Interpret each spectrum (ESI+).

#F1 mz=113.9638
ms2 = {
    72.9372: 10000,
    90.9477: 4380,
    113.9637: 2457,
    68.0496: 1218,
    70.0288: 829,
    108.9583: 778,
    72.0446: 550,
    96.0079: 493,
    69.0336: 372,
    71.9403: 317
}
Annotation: Likely iron adduct ion: FeC2H4NO+. Retention time: 101 s.

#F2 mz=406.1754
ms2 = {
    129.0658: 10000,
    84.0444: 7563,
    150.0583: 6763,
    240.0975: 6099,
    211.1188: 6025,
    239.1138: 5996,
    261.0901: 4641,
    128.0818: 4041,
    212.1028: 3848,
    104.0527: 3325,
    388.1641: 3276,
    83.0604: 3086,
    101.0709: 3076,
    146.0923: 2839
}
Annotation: Tentatively Gln-Gln-Met, CSCCC(NC(=O)C(CCC(N)=O)NC(=O)C(N)CCC(N)=O)C(=O)O or a related isomer (C15H27N5O6S, [M+H]+). Likely class: Polypeptides. Retention time: 102 s.
Peak formulas, by exact mass: 83.0604 C4H7N2+; 84.0444 C4H6NO+; 101.0709 C4H9N2O+; 104.0527 C4H10NS+; 128.0818 C5H10N3O+; 129.0658 C5H9N2O2+; 146.0923 C5H12N3O2+; 150.0583 C5H12NO2S+; 211.1188 C9H15N4O2+; 212.1028 C9H14N3O3+; 239.1138 C10H15N4O3+; 240.0975 C10H14N3O4+; 261.0901 C10H17N2O4S+; 388.1641 C15H26N5O5S+ (H2O lost)
Possible structures for C15H27N5O6S [M+H]+ (probability): Gln-Gln-Met, CSCCC(NC(=O)C(CCC(N)=O)NC(=O)C(N)CCC(N)=O)C(=O)O (0.53); something else (0.47)

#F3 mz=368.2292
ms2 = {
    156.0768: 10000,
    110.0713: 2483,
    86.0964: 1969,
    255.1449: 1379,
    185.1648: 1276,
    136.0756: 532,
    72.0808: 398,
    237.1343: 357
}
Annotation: Ion C17H30N5O4+, likely [M+H]+ of C17H29N5O4; structure open. Likely class: Polypeptides. Retention time: 102 s.
Peak formulas, by exact mass: 86.0964 C5H12N+; 110.0713 C5H8N3+; 136.0756 C8H10NO+; 156.0768 C6H10N3O2+; 185.1648 C10H21N2O+; 255.1449 C11H19N4O3+
Possible structures for C17H29N5O4 [M+H]+ (probability): CCC(C)C(N)C(=O)NC(C(=O)NC(Cc1cnc[nH]1)C(=O)O)C(C)C (0.30); CC(C)CC(N)C(=O)NC(C(=O)NC(Cc1cnc[nH]1)C(=O)O)C(C)C (0.03); something else (0.67)

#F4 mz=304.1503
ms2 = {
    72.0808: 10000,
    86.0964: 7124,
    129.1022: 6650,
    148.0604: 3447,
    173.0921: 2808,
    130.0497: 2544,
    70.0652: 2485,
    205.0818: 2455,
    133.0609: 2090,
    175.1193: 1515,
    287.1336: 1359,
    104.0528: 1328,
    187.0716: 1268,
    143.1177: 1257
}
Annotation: Tentatively Val-Gly-Glu, CC(C)C(N)C(=O)NCC(=O)NC(CCC(=O)O)C(=O)O or a related isomer (C12H21N3O6, [M+H]+). Retention time: 102 s.
Peak formulas, by exact mass: 70.0652 C4H8N+; 72.0808 C4H10N+; 86.0964 C5H12N+; 129.1022 C6H13N2O+; 130.0497 C5H8NO3+; 133.0609 C4H9N2O3+; 143.1177 C7H15N2O+; 148.0604 C5H10NO4+; 173.0921 C7H13N2O3+; 187.0716 C7H11N2O4+; 205.0818 C7H13N2O5+ (C5H9NO lost)
Possible structures for C12H21N3O6 [M+H]+ (probability): Val-Gly-Glu, CC(C)C(N)C(=O)NCC(=O)NC(CCC(=O)O)C(=O)O (0.29); Gly-Val-Glu, CC(C)C(NC(=O)CN)C(=O)NC(CCC(=O)O)C(=O)O (0.03); something else (0.68)

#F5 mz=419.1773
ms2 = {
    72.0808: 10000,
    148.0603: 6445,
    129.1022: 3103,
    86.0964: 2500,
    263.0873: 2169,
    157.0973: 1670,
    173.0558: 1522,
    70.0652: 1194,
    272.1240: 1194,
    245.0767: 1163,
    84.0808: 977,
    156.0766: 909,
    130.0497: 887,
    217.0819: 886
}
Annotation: Tentatively CC(C)C(N)C(=O)NCC(=O)NC(CC(=O)O)C(=O)NC(CCC(=O)O)C(=O)O or a related isomer (C16H26N4O9, [M+H]+). Likely class: Polypeptides. Retention time: 103 s.
Peak formulas, by exact mass: 70.0652 C4H8N+; 72.0808 C4H10N+; 84.0808 C5H10N+; 86.0964 C5H12N+; 129.1022 C6H13N2O+; 130.0497 C5H8NO3+; 148.0603 C5H10NO4+; 156.0766 C6H10N3O2+; 157.0973 C7H13N2O2+; 173.0558 C6H9N2O4+; 217.0819 C8H13N2O5+; 245.0767 C9H13N2O6+; 263.0873 C9H15N2O7+; 272.1240 C11H18N3O5+
Possible structures for C16H26N4O9 [M+H]+ (probability): CC(C)C(N)C(=O)NCC(=O)NC(CC(=O)O)C(=O)NC(CCC(=O)O)C(=O)O (0.55); something else (0.45)

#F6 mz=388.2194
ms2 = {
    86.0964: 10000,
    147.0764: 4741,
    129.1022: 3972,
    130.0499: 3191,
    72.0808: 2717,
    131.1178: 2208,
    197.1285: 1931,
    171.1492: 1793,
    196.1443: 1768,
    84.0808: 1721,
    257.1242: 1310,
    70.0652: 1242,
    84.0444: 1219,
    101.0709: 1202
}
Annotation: Tentatively Gln-Leu-Gln, CC(C)CC(NC(=O)C(N)CCC(N)=O)C(=O)NC(CCC(N)=O)C(=O)O or a related isomer (C16H29N5O6, [M+H]+). Likely class: Polypeptides. Retention time: 106 s.
Peak formulas, by exact mass: 70.0652 C4H8N+; 72.0808 C4H10N+; 84.0444 C4H6NO+; 84.0808 C5H10N+; 86.0964 C5H12N+; 101.0709 C4H9N2O+; 129.1022 C6H13N2O+; 130.0499 C5H8NO3+; 131.1178 C6H15N2O+; 147.0764 C5H11N2O3+; 171.1492 C9H19N2O+; 196.1443 C10H18N3O+; 197.1285 C10H17N2O2+; 257.1242 C10H17N4O4+
Possible structures for C16H29N5O6 [M+H]+ (probability): Gln-Leu-Gln, CC(C)CC(NC(=O)C(N)CCC(N)=O)C(=O)NC(CCC(N)=O)C(=O)O (0.14); something else (0.86)

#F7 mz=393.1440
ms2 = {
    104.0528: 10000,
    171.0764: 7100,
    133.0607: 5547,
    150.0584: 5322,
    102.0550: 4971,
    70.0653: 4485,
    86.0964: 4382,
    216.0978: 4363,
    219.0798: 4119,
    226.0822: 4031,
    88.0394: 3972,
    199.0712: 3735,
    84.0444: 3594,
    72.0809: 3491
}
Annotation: Tentatively Asp-Gln-Met, CSCCC(NC(=O)C(CCC(N)=O)NC(=O)C(N)CC(=O)O)C(=O)O or a related isomer (C14H24N4O7S, [M+H]+). Retention time: 109 s.
Peak formulas, by exact mass: 70.0653 C4H8N+; 72.0809 C4H10N+; 84.0444 C4H6NO+; 86.0964 C5H12N+; 88.0394 C3H6NO2+; 102.0550 C4H8NO2+; 104.0528 C4H10NS+; 133.0607 C4H9N2O3+; 150.0584 C5H12NO2S+; 171.0764 C7H11N2O3+; 199.0712 C8H11N2O4+; 216.0978 C8H14N3O4+; 219.0798 C8H15N2O3S+; 226.0822 C9H12N3O4+
Possible structures for C14H24N4O7S [M+H]+ (probability): Asp-Gln-Met, CSCCC(NC(=O)C(CCC(N)=O)NC(=O)C(N)CC(=O)O)C(=O)O (0.68); something else (0.32)

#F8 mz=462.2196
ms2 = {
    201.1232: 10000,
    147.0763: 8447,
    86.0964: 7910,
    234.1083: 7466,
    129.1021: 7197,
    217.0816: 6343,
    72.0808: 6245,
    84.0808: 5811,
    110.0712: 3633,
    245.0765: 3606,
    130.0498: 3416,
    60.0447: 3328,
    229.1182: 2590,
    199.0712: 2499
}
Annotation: Tentative composition C18H32N5O9+. Retention time: 110 s.
Peak formulas, by exact mass: 60.0447 C2H6NO+; 72.0808 C4H10N+; 84.0808 C5H10N+; 86.0964 C5H12N+; 110.0712 C5H8N3+; 129.1021 C6H13N2O+; 130.0498 C5H8NO3+; 147.0763 C5H11N2O3+; 199.0712 C8H11N2O4+; 201.1232 C9H17N2O3+; 217.0816 C8H13N2O5+; 229.1182 C10H17N2O4+; 234.1083 C8H16N3O5+; 245.0765 C9H13N2O6+

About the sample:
Study organism: Mammalia
MS platform: Q Exactive
Preparation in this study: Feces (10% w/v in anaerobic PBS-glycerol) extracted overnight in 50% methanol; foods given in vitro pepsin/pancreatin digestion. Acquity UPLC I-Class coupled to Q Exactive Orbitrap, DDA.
Extract: 50% methanol
Method: LC-MS/MS, Q Exactive, DDA
Material: in vitro digested food
Project: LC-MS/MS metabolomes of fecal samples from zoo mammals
